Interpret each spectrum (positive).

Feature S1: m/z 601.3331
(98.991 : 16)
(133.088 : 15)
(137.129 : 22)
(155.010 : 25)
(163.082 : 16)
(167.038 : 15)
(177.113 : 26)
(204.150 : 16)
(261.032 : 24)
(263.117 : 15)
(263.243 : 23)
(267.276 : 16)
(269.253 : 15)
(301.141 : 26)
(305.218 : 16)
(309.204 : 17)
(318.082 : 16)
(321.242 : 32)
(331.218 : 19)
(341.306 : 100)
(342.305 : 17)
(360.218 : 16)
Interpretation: Best ion formula, uncertain: C27H54O12P+. A better scan would help confirm this. Eluted at 6.6 min.

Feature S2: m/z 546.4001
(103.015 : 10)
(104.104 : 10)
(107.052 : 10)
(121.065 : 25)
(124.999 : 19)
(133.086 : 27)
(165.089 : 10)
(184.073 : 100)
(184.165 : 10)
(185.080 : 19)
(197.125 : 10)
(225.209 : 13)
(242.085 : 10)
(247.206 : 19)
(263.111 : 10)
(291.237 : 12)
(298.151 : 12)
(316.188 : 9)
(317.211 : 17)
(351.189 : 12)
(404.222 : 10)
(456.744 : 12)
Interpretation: Fragments with one fitting formula: 121.065 C8H9O+. No formula scored well. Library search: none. Eluted at 6.6 min.

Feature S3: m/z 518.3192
(98.985 : 6)
(104.109 : 30)
(125.000 : 12)
(132.989 : 7)
(135.120 : 10)
(153.130 : 12)
(171.138 : 6) C10H19O2+
(184.073 : 100)
(209.078 : 5)
(240.871 : 6)
(283.036 : 6)
(307.263 : 7) C20H35O2+
(313.279 : 17)
(323.132 : 6)
(336.073 : 5)
(349.412 : 5)
(352.249 : 6)
(357.206 : 6) C15H34O7P+
(363.344 : 7)
(459.250 : 11) C21H41NaO7P+ (C3H9N lost)
(460.255 : 10)
(475.220 : 7)
Interpretation: The ion is C24H50NNaO7P+. Class: Glycerophospholipids. A better scan would help confirm this. (p = 0.97). Eluted at 6.3 min.

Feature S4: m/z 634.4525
(121.066 : 13) C8H9O+
(131.069 : 13)
(133.086 : 100) C6H13O3+ from *CCOCCOCCO
(134.092 : 8)
(137.916 : 7)
(147.079 : 10)
(149.098 : 15)
(165.092 : 28)
(175.110 : 10)
(177.112 : 29) C8H17O4+ from *CCOCCOCCOCCO
(184.929 : 7)
(210.120 : 7)
(221.142 : 10)
(235.132 : 15) C14H19O3+
(247.206 : 36) C17H27O+ from *CCOc1ccc(CCCCCCCCC)cc1
(248.209 : 10)
(283.179 : 10) C15H25NO4+•
(291.232 : 36) C19H31O2+ from *CCOCCOc1ccc(CCCCCCCCC)cc1
(292.233 : 8)
(317.248 : 9) C21H33O2+
(335.254 : 19)
(491.297 : 9)
Interpretation: [M+NH4]+ of C33H60O10, probably Nonoxynol-9, CCCCCCCCCc1ccc(OCCOCCOCCOCCOCCOCCOCCOCCOCCO)cc1. (p = 0.77). Eluted at 6.7 min.
Chance of each structure for C33H60O10 [M+NH4]+: 77% Nonoxynol-9, CCCCCCCCCc1ccc(OCCOCCOCCOCCOCCOCCOCCOCCOCCO)cc1 | 7% CCC(C)CCC(CC)c1ccc(OCCOCCOCCOCCOCCOCCOCCOCCOCCO)cc1 | 4% CCC(C)CC(C)(CC)c1ccc(OCCOCCOCCOCCOCCOCCOCCOCCOCCO)cc1 | 12% none of these

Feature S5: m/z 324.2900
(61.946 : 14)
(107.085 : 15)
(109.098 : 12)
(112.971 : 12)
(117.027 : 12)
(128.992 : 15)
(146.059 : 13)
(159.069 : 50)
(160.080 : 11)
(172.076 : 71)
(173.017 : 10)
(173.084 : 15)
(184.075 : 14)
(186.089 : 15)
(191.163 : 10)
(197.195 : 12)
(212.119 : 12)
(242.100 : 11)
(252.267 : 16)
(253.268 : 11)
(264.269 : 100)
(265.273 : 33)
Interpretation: The ion is C20H38NO2+. Eluted at 6.8 min.

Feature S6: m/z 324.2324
(159.068 : 100) C10H9NO+•
(160.075 : 22) C10H10NO+
(161.078 : 4)
(171.015 : 4)
(171.077 : 5)
(172.076 : 75) C11H10NO+
(173.082 : 22) C11H11NO+•
(184.076 : 6) C12H10NO+
(185.081 : 14)
(186.091 : 8) C12H12NO+
(187.093 : 4)
(198.092 : 33) C13H12NO+
(199.101 : 9)
(200.109 : 7)
(210.092 : 6) C14H12NO+
(212.105 : 10)
(214.122 : 5) C14H16NO+
(217.076 : 5)
(226.122 : 7) C15H16NO+ (C7H14 lost)
(264.269 : 4)
(282.187 : 4) C19H24NO+ (C3H6 lost)
(324.232 : 57) C22H30NO+ (precursor)
Interpretation: Best ion formula, uncertain: C22H30NO+. (p = 0.67). Eluted at 6.4 min.

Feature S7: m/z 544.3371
(68.024 : 6)
(107.085 : 6) C8H11+
(133.086 : 6)
(135.116 : 11) C10H15+
(146.982 : 100) C2H5NaO4P+
(147.065 : 5) C6H11O4+
(147.992 : 6)
(177.167 : 6)
(213.116 : 7)
(224.104 : 7)
(247.204 : 9)
(278.221 : 6)
(291.233 : 8) C19H31O2+
(339.290 : 63) C21H39O3+
(340.292 : 13)
(361.271 : 5)
(370.219 : 6)
(379.184 : 7) C15H33NaO7P+
(409.792 : 6)
(484.367 : 6)
(485.261 : 50) C23H43NaO7P+ (C3H9N lost)
(486.263 : 23)
Interpretation: A weak lead: LPC 18:1, C26H52NO7P, [M+Na]+. (p = 0.58). Eluted at 6.4 min.

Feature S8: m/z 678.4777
(113.059 : 10) C6H9O2+
(133.086 : 100) C6H13O3+
(165.093 : 21)
(167.107 : 12) C10H15O2+
(171.139 : 19)
(177.114 : 43) C11H15NO+•
(180.151 : 9)
(184.072 : 21) C9H12O4+•
(189.147 : 15) C10H21O3+
(199.167 : 19)
(201.108 : 12)
(209.118 : 11) C12H17O3+
(247.205 : 9) C17H27O+
(255.163 : 12) C17H21NO+•
(270.317 : 9)
(273.220 : 13) C19H29O+
(291.232 : 45) C19H31O2+
(292.234 : 16)
(293.246 : 11) C19H33O2+
(335.264 : 20)
(421.393 : 10)
(535.313 : 12) C26H47O11+
Interpretation: Best ion formula, uncertain: C35H68NO11+. Class: Phenol ethers. (p = 0.84). Eluted at 6.7 min.

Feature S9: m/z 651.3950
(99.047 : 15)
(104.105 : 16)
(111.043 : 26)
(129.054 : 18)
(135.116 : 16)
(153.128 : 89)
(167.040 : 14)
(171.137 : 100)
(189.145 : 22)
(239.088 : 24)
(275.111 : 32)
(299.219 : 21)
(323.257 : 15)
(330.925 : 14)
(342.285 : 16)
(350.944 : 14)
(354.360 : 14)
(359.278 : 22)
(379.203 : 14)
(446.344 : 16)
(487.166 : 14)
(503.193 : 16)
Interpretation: The ion is C32H59O13+. Eluted at 6.2 min.

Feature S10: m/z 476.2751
(120.967 : 15)
(127.080 : 13)
(140.148 : 13)
(176.995 : 15)
(188.072 : 12)
(195.001 : 40) C3H9NaO6P+
(239.239 : 12)
(313.274 : 47) C19H37O3+
(314.274 : 17)
(337.280 : 13)
(339.289 : 65) C19H40NaO3+
(339.335 : 18)
(353.268 : 12)
(363.269 : 13)
(393.216 : 12)
(405.379 : 15)
(415.222 : 19) C19H37NaO6P+ (C2H7NO lost)
(433.234 : 100) C19H39NaO7P+ (C2H5N lost)
(433.304 : 15)
(434.236 : 30)
(435.236 : 13)
(474.314 : 12)
Interpretation: Likely the lipid LPE 16:0 (C21H44NO7P, [M+Na]+). (p = 0.82). Eluted at 6.2 min.

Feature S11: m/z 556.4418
(133.086 : 100) C6H13O3+
(133.122 : 5) C7H17O2+
(134.090 : 7)
(165.002 : 5) C4H5O7+
(177.113 : 44)
(178.118 : 5)
(184.076 : 7)
(191.020 : 5)
(221.139 : 6) C10H21O5+
(239.149 : 5) C10H23O6+
(258.277 : 7)
(261.145 : 5)
(283.176 : 8) C12H27O7+
(285.083 : 5)
(301.131 : 4)
(327.192 : 6)
(371.229 : 15) C16H35O9+
(372.232 : 7)
(380.261 : 4)
(494.366 : 5) C25H52NO8+ (C3H10O lost)
(496.251 : 5)
(553.359 : 8)
Interpretation: Likely formula C28H58O9 ([M+NH4]+, ion C28H62NO9+). Class: Organooxygen compounds. (p = 0.90). Eluted at 6.8 min.
Chance of each structure for C28H58O9 [M+NH4]+: 49% Octaethylene glycol monododecyl ether, CCCCCCCCCCCCOCCOCCOCCOCCOCCOCCOCCOCCO | 51% none of these

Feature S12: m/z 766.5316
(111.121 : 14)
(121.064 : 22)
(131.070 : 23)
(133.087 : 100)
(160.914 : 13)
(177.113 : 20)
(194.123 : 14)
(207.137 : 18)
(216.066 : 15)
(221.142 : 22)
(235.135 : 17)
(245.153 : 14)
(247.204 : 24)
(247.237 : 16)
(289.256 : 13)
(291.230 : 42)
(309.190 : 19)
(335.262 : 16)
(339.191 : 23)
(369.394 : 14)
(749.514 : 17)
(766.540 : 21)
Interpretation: Best ion formula, uncertain: C39H76NO13+. Eluted at 6.7 min.

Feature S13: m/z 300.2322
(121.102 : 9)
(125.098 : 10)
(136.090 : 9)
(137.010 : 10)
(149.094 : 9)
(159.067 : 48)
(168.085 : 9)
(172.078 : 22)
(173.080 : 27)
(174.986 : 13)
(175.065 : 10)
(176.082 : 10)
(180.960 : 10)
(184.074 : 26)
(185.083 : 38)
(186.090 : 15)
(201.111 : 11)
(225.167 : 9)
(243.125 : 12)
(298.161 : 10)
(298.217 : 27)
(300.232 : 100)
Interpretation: Fragments with one fitting formula: 121.102 C9H13+. Ranked ion formulas (unconfirmed): C20H30NO+ (27% of fragment height). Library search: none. Eluted at 6.5 min.

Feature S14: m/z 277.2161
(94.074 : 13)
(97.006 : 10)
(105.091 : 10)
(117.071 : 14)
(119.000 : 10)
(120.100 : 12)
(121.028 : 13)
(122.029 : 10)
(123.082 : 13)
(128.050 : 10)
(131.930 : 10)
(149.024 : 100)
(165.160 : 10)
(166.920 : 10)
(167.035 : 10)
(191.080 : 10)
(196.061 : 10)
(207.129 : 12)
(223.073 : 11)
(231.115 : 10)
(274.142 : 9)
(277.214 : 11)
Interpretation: Best ion formula, uncertain: C18H29O2+. Much of the strong signal is not assigned to this ion. Eluted at 6.6 min.

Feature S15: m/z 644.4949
(80.049 : 10)
(131.069 : 15)
(133.085 : 100) C6H13O3+
(138.138 : 9)
(177.111 : 55) C8H17O4+
(178.119 : 10)
(186.052 : 9)
(221.137 : 29) C10H21O5+
(265.162 : 14)
(283.294 : 9)
(289.165 : 9) C14H25O6+
(301.140 : 43)
(309.192 : 14) C14H29O7+
(341.215 : 9) C15H33O8+
(364.282 : 31)
(365.290 : 10) C19H41O6+
(366.256 : 9)
(369.291 : 10)
(379.184 : 10)
(459.280 : 23) C20H43O11+
(527.320 : 21)
(528.326 : 10)
Interpretation: Likely formula C32H66O11 ([M+NH4]+, ion C32H70NO11+). (p = 0.75). Eluted at 6.7 min.
Chance of each structure for C32H66O11 [M+NH4]+: 38% CCCCCCCCCCCCOCCOCCOCCOCCOCCOCCOCCOCCOCCOCCO | 5% CCCCCCOCCOCCOCCOCCOCCOCCOCCOCCOCCOCCOCCCCCC | 57% none of these

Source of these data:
Study organism: Pseudomonas aeruginosa group
Mass spectrometer: maXis
Run details: health: cystic fibrosis; material: sputum culture in artificial CF medium; setting: pH 6.5
Dataset: WinCF pH Experiments
Tags: cystic fibrosis
Accession: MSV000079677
